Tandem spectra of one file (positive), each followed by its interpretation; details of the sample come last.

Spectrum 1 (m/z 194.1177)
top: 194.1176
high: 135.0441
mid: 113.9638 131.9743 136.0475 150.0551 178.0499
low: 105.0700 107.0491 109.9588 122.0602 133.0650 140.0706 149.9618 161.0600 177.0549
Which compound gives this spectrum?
Likely formula C11H15NO2 ([M+H]+, ion C11H16NO2+). Retention 4.5 min.
Fragment ions: 107.0491 = C7H7O+ (loss of C4H9NO); 135.0441 = C8H7O2+ (loss of C3H9N); 150.0551 = C8H8NO2+ (loss of C3H8); 194.1176 = C11H16NO2+ precursor

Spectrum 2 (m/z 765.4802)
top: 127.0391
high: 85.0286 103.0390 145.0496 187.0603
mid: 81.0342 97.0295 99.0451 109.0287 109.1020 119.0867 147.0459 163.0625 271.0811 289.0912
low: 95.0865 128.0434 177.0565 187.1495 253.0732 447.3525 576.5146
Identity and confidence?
Likely formula C42H68O12 ([M+H]+, ion C42H69O12+). Retention 4.5 min.
Fragment ions: 81.0342 = C5H5O+; 85.0286 = C4H5O2+; 95.0865 = C7H11+; 99.0451 = C5H7O2+; 103.0390 = C4H7O3+; 109.0287 = C6H5O2+; 109.1020 = C8H13+; 127.0391 = C6H7O3+; 145.0496 = C6H9O4+; 187.0603 = C8H11O5+; 271.0811 = C12H15O7+; 289.0912 = C12H17O8+

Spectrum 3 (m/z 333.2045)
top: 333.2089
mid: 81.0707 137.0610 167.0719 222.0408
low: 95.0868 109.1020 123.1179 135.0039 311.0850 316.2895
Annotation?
Fragments with one fitting formula: 109.1020 C8H13+, 81.0707 C6H9+. Retention 4.5 min.

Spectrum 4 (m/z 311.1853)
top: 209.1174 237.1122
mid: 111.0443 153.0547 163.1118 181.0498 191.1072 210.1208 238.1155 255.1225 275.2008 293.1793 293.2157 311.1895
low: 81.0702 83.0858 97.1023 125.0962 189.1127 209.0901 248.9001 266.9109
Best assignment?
Likely formula C17H26O5 ([M+H]+, ion C17H27O5+). Retention 4.5 min.
Fragment ions: 111.0443 = C6H7O2+; 125.0962 = C8H13O+ (loss of C9H14O4); 153.0547 = C8H9O3+ (loss of C9H18O2); 163.1118 = C11H15O+ (loss of C6H12O4); 181.0498 = C9H9O4+ (loss of C8H18O); 189.1127 = C9H17O4+ (loss of C8H10O); 191.1072 = C12H15O2+ (loss of C5H12O3); 209.1174 = C12H17O3+ (loss of C5H10O2); 237.1122 = C13H17O4+ (loss of C4H10O); 255.1225 = C13H19O5+ (loss of C4H8)

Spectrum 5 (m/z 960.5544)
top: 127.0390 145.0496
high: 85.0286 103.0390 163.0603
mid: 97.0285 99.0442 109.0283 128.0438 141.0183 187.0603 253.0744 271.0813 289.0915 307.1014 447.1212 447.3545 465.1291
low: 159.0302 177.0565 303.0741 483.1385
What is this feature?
Tentative composition C48H82NO18+. Retention 4.5 min.
Fragment ions: 85.0286 = C4H5O2+; 97.0285 = C5H5O2+; 99.0442 = C5H7O2+; 103.0390 = C4H7O3+; 109.0283 = C6H5O2+; 127.0390 = C6H7O3+; 141.0183 = C6H5O4+; 145.0496 = C6H9O4+; 163.0603 = C6H11O5+; 187.0603 = C8H11O5+; 271.0813 = C12H15O7+; 289.0915 = C12H17O8+; 307.1014 = C12H19O9+; 447.1212 = C29H19O5+

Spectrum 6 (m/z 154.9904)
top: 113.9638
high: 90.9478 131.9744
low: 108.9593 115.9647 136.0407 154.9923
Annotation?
Reads as inorganic or metal-containing ion. Retention 4.6 min.

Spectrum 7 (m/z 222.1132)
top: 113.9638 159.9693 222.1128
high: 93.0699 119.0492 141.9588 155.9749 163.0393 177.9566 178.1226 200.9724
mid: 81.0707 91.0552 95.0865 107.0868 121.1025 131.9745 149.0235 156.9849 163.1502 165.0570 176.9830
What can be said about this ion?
Tentative composition C12H16NO3+. This scan alone may not settle the call. Some main peaks are unassigned, so the spectrum may be mixed. Retention 4.6 min.

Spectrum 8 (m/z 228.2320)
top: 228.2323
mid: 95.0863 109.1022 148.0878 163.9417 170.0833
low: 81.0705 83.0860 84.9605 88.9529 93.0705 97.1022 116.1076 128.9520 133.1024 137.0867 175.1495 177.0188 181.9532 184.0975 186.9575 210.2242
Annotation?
Tentative composition C14H30NO+. Retention 4.6 min.

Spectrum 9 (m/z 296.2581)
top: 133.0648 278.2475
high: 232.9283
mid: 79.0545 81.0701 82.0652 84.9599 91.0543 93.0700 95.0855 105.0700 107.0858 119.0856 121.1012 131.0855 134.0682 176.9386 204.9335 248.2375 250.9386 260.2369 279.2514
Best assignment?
Tentatively the lipid SPB 18:3;O2 (C18H33NO2, [M+H]+). Retention 4.6 min.
Fragment ions: 79.0545 = C6H7+; 81.0701 = C6H9+; 82.0652 = C5H8N+; 91.0543 = C7H7+; 93.0700 = C7H9+; 95.0855 = C7H11+; 105.0700 = C8H9+ (loss of C10H25NO2); 107.0858 = C8H11+ (loss of C10H23NO2); 119.0856 = C9H11+ (loss of C9H23NO2); 121.1012 = C9H13+ (loss of C9H21NO2); 131.0855 = C10H11+ (loss of C8H23NO2); 133.0648 = C9H9O+ (loss of C9H25NO); 248.2375 = C17H30N+ (loss of CH4O2); 260.2369 = C18H30N+ (loss of 2 H2O); 278.2475 = C18H32NO+ (loss of H2O)

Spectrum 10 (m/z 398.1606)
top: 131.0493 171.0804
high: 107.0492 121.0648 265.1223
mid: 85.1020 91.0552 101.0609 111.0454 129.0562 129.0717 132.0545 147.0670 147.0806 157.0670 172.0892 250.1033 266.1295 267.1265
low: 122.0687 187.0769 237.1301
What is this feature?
Fragments with one fitting formula: 91.0552 C7H7+, 85.1020 C6H13+. Commonly read as 91.0552 (benzyl or tropylium), though other structures fit. Retention 4.6 min.

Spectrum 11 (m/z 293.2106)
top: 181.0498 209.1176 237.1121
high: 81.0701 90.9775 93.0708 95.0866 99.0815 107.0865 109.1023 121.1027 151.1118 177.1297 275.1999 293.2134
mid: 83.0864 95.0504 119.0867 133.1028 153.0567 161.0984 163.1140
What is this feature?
Composition C18H29O3+; not identified further. This scan alone may not settle the call. Retention 4.6 min.

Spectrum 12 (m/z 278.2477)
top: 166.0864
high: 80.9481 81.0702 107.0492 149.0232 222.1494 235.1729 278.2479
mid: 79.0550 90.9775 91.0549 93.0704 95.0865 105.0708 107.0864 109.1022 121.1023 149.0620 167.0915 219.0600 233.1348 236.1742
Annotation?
Composition C18H32NO+; not identified further. This scan alone may not settle the call. Some main peaks are unassigned, so the spectrum may be mixed. Retention 4.6 min.

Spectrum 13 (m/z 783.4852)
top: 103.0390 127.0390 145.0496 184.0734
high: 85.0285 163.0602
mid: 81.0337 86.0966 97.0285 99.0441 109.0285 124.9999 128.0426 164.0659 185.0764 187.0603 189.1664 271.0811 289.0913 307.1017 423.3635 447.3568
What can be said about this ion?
Fragments with one fitting formula: 103.0390 C4H7O3+, 86.0966 C5H12N+, 85.0285 C4H5O2+, 81.0337 C5H5O+. Retention 4.6 min.

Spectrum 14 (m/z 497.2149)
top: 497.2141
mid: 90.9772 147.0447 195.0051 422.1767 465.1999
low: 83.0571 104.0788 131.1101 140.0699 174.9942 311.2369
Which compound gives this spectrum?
Composition C26H34NaO8+; not identified further. This scan alone may not settle the call. Retention 4.7 min.

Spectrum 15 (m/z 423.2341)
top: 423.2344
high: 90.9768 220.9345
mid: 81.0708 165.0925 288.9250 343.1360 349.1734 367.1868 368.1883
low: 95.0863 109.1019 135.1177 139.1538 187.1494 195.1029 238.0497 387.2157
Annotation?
Fragments with one fitting formula: 135.1177 C10H15+, 109.1019 C8H13+, 95.0863 C7H11+, 81.0708 C6H9+. Retention 4.7 min.

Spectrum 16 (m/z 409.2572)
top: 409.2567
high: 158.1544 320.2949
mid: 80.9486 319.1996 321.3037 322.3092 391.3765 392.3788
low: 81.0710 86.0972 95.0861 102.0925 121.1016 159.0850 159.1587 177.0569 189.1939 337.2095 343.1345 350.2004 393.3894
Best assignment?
Tentative composition C23H37O6+. This scan alone may not settle the call. Some main peaks are unassigned, so the spectrum may be mixed. Retention 4.7 min.

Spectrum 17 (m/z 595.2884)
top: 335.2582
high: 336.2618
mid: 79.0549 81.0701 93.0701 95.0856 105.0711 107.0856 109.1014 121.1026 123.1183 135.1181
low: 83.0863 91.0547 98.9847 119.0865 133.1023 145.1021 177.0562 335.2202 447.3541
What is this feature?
Likely the lipid LPI 18:3 (C27H47O12P, [M+H]+). Retention 4.7 min.
Fragment ions: 79.0549 = C6H7+; 81.0701 = C6H9+; 93.0701 = C7H9+; 95.0856 = C7H11+; 107.0856 = C8H11+; 109.1014 = C8H13+; 335.2202 = C20H31O4+; 335.2582 = C21H35O3+

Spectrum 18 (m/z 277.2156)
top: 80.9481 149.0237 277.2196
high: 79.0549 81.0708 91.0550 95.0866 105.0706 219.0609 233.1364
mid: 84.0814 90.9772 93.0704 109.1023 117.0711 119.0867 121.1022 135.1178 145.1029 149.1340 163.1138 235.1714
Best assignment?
Fragments with one fitting formula: 135.1178 C10H15+, 105.0706 C8H9+, 93.0704 C7H9+, 91.0550 C7H7+, 84.0814 C5H10N+, 81.0708 C6H9+, 79.0549 C6H7+. Commonly read as 91.0550 (benzyl or tropylium), 84.0814 (lysine or pipecolate immonium), though other structures fit. Retention 4.7 min.

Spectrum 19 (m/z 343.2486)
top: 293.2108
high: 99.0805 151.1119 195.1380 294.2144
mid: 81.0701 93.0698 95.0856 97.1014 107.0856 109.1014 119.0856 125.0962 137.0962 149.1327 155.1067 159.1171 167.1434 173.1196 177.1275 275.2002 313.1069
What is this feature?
Tentatively the lipid FA 18:2;O3 methyl ester (C19H34O5, [M+H]+). Retention 4.7 min.
Fragment ions: 81.0701 = C6H9+; 93.0698 = C7H9+; 95.0856 = C7H11+; 97.1014 = C7H13+; 99.0805 = C6H11O+; 107.0856 = C8H11+; 109.1014 = C8H13+; 119.0856 = C9H11+; 125.0962 = C8H13O+; 137.0962 = C9H13O+; 149.1327 = C11H17+ (loss of C8H18O5); 151.1119 = C10H15O+ (loss of C9H20O4); 155.1067 = C9H15O2+ (loss of C10H20O3); 159.1171 = C12H15+ (loss of C7H20O5); 167.1434 = C11H19O+ (loss of C8H16O4); 177.1275 = C12H17O+ (loss of C7H18O4); 195.1380 = C12H19O2+ (loss of C7H16O3); 275.2002 = C18H27O2+ (loss of CH8O3); 293.2108 = C18H29O3+ (loss of CH6O2)

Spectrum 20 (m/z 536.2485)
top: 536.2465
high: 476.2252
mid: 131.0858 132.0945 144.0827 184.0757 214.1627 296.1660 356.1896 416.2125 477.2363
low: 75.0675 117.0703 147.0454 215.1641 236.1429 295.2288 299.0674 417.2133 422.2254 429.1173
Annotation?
Fragments with one fitting formula: 131.0858 C10H11+, 117.0703 C9H9+. Retention 4.7 min.

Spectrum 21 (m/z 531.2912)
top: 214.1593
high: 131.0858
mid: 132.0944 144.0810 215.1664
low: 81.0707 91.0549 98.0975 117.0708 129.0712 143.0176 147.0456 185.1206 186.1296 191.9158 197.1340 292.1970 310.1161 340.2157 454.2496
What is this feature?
Fragments with one fitting formula: 144.0810 C10H10N+, 131.0858 C10H11+. Retention 4.7 min.

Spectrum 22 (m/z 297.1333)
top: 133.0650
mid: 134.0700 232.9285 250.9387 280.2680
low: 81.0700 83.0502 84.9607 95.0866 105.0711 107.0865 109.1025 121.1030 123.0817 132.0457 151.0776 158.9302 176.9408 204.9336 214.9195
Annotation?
Likely formula C15H20O6 ([M+H]+, ion C15H21O6+). Retention 4.7 min.
Fragment ions: 81.0700 = C6H9+; 133.0650 = C9H9O+ (loss of C6H12O5)

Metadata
Species: Zea mays with Bacillus subtilis
Acquired on: Q-Exactive
Preparation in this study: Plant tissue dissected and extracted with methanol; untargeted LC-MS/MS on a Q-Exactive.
Run details: material: corn plant tissue; treatment: Bacillus subtilis inoculation; extract: methanol
Dataset: Corn-Bacillus Interaction V
Repository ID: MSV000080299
